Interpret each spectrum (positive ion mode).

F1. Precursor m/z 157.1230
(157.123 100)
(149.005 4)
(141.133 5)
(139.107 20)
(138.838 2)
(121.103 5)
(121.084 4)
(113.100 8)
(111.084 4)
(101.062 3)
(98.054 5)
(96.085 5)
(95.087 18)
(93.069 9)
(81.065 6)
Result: The ion is C9H17O2+. A better scan would help confirm this. It comes off at 229 s.

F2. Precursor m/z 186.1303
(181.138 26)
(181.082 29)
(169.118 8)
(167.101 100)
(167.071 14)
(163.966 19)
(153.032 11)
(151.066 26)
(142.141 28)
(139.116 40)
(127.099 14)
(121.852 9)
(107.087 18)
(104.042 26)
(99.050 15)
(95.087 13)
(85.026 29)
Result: Precursor loses CO2 to 142.141. Low-mass fragments fit 107.087 C8H11+, 95.087 C7H11+. No formula scored well. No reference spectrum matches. It comes off at 213 s.

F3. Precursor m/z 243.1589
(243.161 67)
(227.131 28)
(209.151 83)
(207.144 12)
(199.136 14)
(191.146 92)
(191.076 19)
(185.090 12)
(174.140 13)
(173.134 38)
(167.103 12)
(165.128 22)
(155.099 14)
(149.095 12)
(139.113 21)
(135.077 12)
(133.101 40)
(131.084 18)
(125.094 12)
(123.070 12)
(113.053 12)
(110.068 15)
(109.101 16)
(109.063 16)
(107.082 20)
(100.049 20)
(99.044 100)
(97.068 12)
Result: Low-mass fragments fit 139.113 C9H15O+. No formula scored well. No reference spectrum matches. It comes off at 221 s.

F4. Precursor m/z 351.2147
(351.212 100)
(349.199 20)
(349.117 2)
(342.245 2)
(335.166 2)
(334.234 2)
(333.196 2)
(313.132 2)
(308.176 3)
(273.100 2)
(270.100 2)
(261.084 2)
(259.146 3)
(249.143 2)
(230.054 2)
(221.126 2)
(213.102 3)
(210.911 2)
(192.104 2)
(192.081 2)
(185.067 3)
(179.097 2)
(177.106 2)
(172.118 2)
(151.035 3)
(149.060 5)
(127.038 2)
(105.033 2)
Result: Ion formula probably C18H32NaO5+. A better scan would help confirm this. It comes off at 227 s.

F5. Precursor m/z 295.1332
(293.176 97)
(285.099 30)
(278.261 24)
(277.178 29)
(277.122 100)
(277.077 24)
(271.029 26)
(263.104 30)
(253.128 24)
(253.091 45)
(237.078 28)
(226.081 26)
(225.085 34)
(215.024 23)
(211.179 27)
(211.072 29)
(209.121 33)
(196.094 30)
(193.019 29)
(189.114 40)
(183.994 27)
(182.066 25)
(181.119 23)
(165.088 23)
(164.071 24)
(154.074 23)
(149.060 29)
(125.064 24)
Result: Ion formula probably C19H19O3+. Another ion of the same compound would help confirm this. Some main peaks are unassigned, so the spectrum may be mixed. It comes off at 224 s.

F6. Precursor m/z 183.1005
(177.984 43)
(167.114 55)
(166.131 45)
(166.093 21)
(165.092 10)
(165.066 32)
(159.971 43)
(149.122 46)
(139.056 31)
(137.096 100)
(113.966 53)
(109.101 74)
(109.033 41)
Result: Precursor loses CH2O2 to 137.096, C2H2O3 to 109.101. No formula scored well. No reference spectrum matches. It comes off at 217 s.

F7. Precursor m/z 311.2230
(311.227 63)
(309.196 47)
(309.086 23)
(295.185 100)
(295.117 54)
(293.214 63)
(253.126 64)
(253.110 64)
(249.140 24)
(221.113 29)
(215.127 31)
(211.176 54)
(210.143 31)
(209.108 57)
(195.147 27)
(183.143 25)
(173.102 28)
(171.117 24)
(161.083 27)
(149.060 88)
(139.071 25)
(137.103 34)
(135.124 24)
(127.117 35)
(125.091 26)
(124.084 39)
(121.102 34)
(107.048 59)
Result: Precursor loses H2O to 293.214. Low-mass fragments fit 121.102 C9H13+. No formula scored well. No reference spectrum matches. It comes off at 230 s.

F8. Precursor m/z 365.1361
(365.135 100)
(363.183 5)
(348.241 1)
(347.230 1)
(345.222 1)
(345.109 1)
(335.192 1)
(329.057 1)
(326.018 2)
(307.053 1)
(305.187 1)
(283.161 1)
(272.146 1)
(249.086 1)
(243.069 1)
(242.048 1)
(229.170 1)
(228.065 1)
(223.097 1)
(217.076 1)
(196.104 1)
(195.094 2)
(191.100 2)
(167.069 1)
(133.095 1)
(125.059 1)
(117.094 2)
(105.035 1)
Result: Ion formula probably C20H22NaO5+. Another ion of the same compound would help confirm this. It comes off at 222 s.

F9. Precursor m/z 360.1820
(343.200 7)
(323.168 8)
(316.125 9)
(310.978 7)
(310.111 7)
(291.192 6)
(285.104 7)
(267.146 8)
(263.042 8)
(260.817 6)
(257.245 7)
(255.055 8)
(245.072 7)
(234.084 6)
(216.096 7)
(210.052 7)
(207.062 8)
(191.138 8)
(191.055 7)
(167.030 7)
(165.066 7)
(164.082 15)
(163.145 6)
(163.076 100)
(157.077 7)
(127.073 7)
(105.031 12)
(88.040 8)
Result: [M+NH4]+ of C20H22O5; probably Di(propylene glycol) dibenzoate, CC(COCC(C)OC(=O)c1ccccc1)OC(=O)c1ccccc1 or a near isomer. A better scan would help confirm this. It comes off at 217 s.
Peak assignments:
163.076 C10H11O2+ (C10H15NO3 lost)
Candidates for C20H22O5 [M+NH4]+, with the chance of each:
0.42 Di(propylene glycol) dibenzoate, CC(COCC(C)OC(=O)c1ccccc1)OC(=O)c1ccccc1
0.17 2-(2-benzoyloxypropoxy)propyl benzoate, CC(COC(=O)c1ccccc1)OCC(C)OC(=O)c1ccccc1
0.09 2-(1-benzoyloxypropan-2-yloxy)propyl benzoate, CC(COC(=O)c1ccccc1)OC(C)COC(=O)c1ccccc1
0.07 3-(3-benzoyloxypropoxy)propyl benzoate, O=C(OCCCOCCCOC(=O)c1ccccc1)c1ccccc1
0.25 none of these

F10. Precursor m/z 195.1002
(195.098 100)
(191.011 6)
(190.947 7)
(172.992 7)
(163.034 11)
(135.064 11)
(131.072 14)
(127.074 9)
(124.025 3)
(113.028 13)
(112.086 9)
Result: Ion formula probably C9H16NaO3+. Another ion of the same compound would help confirm this. It comes off at 228 s.

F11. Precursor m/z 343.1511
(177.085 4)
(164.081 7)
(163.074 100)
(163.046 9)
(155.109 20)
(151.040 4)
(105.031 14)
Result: Tentatively Di(propylene glycol) dibenzoate, CC(COCC(C)OC(=O)c1ccccc1)OC(=O)c1ccccc1 (C20H22O5, [M+H]+). It comes off at 212 s.
Peak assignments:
163.074 C10H11O2+ (C10H12O3 lost)
151.040 C8H7O3+ (C12H16O2 lost)
Candidates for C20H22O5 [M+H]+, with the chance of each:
0.54 Di(propylene glycol) dibenzoate, CC(COCC(C)OC(=O)c1ccccc1)OC(=O)c1ccccc1
0.06 2-(2-benzoyloxypropoxy)propyl benzoate, CC(COC(=O)c1ccccc1)OCC(C)OC(=O)c1ccccc1
0.04 3-(2-benzoyloxypropoxy)propyl benzoate, CC(COCCCOC(=O)c1ccccc1)OC(=O)c1ccccc1
0.36 none of these

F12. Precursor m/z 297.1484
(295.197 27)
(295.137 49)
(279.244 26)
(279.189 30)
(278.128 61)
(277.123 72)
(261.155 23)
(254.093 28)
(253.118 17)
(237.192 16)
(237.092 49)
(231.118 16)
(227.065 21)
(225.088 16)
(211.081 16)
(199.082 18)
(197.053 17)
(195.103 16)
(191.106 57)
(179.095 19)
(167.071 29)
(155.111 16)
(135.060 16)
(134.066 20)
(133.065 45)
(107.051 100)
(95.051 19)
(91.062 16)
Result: The ion is C19H21O3+. A better scan would help confirm this. It comes off at 221 s.

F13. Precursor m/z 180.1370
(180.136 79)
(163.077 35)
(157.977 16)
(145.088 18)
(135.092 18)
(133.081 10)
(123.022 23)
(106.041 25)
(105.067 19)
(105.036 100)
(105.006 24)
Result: Ion formula probably C9H19NNaO+. Another ion of the same compound would help confirm this. Some main peaks are unassigned, so the spectrum may be mixed. It comes off at 221 s.

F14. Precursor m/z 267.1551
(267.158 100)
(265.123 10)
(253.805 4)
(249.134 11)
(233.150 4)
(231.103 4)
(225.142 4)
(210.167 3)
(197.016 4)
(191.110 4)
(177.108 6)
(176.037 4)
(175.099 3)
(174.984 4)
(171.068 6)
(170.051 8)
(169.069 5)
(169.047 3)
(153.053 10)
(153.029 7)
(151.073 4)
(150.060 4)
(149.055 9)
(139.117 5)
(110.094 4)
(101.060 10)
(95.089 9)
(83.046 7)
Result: Ion formula probably C15H23O4+. A better scan would help confirm this. It comes off at 214 s.

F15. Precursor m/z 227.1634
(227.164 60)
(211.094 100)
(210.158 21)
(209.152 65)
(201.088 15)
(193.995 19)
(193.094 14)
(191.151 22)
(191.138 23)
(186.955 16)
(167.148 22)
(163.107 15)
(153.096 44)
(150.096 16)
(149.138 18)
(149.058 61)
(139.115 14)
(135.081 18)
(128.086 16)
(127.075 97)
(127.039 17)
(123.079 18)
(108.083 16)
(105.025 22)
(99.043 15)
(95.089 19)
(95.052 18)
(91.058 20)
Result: Ion formula probably C13H23O3+. Some main peaks are unassigned, so the spectrum may be mixed. It comes off at 212 s.

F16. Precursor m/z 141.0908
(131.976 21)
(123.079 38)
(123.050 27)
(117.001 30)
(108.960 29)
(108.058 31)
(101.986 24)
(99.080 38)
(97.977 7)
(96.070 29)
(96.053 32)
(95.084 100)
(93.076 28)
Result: Ion formula probably C8H13O2+. It comes off at 218 s.

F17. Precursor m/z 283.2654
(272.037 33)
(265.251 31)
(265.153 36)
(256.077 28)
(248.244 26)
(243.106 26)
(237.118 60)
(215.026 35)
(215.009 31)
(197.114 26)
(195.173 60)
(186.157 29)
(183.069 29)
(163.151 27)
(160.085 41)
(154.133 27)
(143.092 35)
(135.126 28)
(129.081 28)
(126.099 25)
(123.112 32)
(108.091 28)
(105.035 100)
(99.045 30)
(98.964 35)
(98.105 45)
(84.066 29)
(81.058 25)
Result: Ion formula probably C18H35O2+. A better scan would help confirm this. Some main peaks are unassigned, so the spectrum may be mixed. It comes off at 220 s.

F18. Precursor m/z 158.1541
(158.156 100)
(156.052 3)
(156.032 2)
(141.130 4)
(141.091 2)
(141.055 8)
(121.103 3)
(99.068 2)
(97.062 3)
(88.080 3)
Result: Ion formula probably C9H20NO+. A better scan would help confirm this. It comes off at 220 s.

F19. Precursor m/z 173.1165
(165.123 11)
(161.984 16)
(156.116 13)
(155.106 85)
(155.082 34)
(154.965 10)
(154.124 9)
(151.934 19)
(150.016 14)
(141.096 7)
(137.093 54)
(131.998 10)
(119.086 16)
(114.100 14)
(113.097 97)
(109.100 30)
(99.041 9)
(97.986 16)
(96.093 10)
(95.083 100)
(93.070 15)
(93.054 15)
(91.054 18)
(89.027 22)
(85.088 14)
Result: Precursor loses H2O to 155.106, 3 H2O to 119.086, C2H4O2 to 113.097, CH2O2 + H2O to 109.100. Low-mass fragments fit 93.054 C3H9O3+. No formula scored well. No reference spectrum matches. It comes off at 214 s.

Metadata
Source given for the study: environmental samples
Mass spectrometer: maXis
Study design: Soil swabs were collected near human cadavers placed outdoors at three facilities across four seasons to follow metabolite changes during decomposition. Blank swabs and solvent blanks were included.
Run details: setting: temperate forest facility; treatment: cadaver decomposition; material: soil swab near human cadaver; method: reverse phase C18, positive ESI, maXis II
Study: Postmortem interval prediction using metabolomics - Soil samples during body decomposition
